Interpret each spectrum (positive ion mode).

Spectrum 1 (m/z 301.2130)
peak 118.086 I=6 C5H12NO2+ | peak 142.123 I=100 C8H16NO+ | peak 143.126 I=6 | peak 144.066 I=4 C6H10NO3+ | peak 159.102 I=6 C8H15O3+ | peak 173.081 I=4 | peak 183.077 I=4 | peak 200.092 I=8 C9H14NO4+ | peak 218.103 I=11 | peak 238.108 I=14 | peak 240.139 I=3 | peak 256.119 I=12 | peak 284.114 I=3 | peak 301.213 I=6 C15H29N2O4+ precursor
Tentative composition C15H29N2O4+. Confidence 0.56. Eluted at 2.3 min.

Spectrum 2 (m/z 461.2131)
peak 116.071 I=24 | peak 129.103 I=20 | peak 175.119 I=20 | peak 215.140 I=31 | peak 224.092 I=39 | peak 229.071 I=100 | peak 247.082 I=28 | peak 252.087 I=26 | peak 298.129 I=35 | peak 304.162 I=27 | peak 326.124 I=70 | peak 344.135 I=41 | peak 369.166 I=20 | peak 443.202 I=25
Neutral losses: H2O to 443.202. Formula candidates: C20H33N2O10+ 0.78. Top candidate: [M+H]+ of C20H32N2O10. If C20H33N2O10+: fragment formulas: 443.202 C20H31N2O9+, 369.166 C17H25N2O7+, 344.135 C15H22NO8+, 326.124 C15H20NO7+, 298.129 C14H20NO6+, 252.087 C12H14NO5+, 247.082 C10H15O7+, 229.071 C10H13O6+, 224.092 C11H14NO4+, 215.140 C10H19N2O3+, 129.103 C6H13N2O+, 116.071 C5H10NO2+. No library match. Eluted at 2.3 min.

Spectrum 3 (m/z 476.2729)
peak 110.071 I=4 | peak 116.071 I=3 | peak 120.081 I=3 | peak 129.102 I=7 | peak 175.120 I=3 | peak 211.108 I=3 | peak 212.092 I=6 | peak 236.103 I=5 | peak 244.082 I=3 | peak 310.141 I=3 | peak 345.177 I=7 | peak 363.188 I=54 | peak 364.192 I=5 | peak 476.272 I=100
Fragments with one fitting formula: 129.102 C6H13N2O+, 116.071 C5H10NO2+, 110.071 C5H8N3+. No formula scored well. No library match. Eluted at 2.4 min.

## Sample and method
Organism or sample type: Bacillus sp. YR335
Acquired on: Q Exactive
Study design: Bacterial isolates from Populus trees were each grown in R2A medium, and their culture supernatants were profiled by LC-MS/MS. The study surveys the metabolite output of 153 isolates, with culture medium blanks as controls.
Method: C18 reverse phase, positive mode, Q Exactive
Extract: methanol-water (1:1)
Medium: R2A
Strain: Bacillus sp. YR335
Material: culture supernatant
Study: Populus trees 153 microbial isolates
Keywords: Populus tree, Plant-microbiome
